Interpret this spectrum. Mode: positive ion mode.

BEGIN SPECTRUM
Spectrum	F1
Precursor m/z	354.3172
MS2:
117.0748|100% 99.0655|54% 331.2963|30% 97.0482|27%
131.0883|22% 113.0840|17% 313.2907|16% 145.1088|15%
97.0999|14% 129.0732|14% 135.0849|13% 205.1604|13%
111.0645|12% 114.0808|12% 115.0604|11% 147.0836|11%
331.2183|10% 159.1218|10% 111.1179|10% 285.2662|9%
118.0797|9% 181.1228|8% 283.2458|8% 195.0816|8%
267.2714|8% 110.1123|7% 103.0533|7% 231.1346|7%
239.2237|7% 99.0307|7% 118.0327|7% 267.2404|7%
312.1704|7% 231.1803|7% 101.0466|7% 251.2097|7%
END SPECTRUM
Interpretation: Low-mass fragments fit 111.1179 C8H15+, 99.0655 C3H7N4+. No confident formula. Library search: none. Observed at 487 s.

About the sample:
Acquired on: maXis
Run type: blank
Dataset: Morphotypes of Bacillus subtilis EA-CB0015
Tags: Bacillus subtilis, Morphotype B. subtilis
Repository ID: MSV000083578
